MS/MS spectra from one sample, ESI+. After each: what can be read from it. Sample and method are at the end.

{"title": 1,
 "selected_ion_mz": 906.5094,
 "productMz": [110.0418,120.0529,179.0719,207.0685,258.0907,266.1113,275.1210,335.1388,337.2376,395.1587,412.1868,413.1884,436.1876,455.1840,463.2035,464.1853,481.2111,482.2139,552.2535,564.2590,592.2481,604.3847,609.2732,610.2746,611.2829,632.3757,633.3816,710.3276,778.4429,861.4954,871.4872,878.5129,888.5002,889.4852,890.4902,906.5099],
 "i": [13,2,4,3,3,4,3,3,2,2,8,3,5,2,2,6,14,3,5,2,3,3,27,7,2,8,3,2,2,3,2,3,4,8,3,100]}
Mass differences fit CO to 878.5129. Formula: undetermined. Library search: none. Retention time: 4.0 min.

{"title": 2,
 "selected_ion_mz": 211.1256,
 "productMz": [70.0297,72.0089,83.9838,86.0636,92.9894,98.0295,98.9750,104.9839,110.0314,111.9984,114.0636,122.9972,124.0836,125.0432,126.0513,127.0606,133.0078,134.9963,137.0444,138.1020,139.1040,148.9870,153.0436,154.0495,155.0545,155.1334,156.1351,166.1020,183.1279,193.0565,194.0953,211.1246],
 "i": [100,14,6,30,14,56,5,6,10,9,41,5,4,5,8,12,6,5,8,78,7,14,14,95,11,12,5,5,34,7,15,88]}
Formula: undetermined. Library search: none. Retention time: 4.0 min.

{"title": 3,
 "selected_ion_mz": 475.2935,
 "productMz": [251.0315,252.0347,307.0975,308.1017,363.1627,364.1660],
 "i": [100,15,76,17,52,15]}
Best ion formula, uncertain: C26H35N8O+. Another ion of the same compound would help confirm this. Some main peaks are unassigned, so the spectrum may be mixed. Retention time: 5.7 min.

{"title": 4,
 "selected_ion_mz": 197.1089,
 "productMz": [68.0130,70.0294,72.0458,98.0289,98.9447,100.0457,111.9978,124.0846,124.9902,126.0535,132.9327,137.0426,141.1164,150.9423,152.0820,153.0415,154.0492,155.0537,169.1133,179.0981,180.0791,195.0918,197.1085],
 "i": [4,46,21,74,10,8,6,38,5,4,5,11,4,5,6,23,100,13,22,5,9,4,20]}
Mass differences fit CO to 169.1133. Formula: undetermined. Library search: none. Retention time: 4.4 min.

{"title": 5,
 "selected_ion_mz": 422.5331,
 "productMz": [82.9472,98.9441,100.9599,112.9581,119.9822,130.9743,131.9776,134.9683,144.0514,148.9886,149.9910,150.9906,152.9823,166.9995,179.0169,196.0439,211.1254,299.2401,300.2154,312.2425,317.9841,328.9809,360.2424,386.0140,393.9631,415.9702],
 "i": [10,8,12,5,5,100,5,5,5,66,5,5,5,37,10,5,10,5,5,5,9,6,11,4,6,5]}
Reads as inorganic or metal-containing ion. Retention time: 5.0 min.

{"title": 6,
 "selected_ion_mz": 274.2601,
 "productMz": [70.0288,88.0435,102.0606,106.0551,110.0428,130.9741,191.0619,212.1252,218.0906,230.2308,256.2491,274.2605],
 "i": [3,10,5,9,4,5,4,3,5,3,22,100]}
Mass differences fit H2O to 256.2491. Low-mass fragments fit 70.0288 C3H4NO+. Formula: undetermined. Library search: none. Retention time: 4.2 min.

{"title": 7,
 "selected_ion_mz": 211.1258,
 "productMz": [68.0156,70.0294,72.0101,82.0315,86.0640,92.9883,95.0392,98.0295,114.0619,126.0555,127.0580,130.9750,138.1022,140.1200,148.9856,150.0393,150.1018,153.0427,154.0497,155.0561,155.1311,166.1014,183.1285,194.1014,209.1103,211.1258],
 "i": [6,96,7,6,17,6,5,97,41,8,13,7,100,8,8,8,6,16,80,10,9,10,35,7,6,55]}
Formula: undetermined. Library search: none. Retention time: 4.7 min.

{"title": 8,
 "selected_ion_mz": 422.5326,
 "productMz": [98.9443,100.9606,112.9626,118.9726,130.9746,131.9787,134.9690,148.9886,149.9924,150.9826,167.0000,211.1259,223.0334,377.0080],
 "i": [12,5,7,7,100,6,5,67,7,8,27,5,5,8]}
Reads as inorganic or metal-containing ion. Retention time: 4.4 min.

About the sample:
Organism listed for the study: Skin microbe isolates
Mass spectrometer: impact HD
Sample: medium: TSB; extract: SPE HLB, 100% MeOH elution; material: culture extract of skin isolate; setting: human skin isolate
Study: Human Skin Microbiome Isolates
Keywords: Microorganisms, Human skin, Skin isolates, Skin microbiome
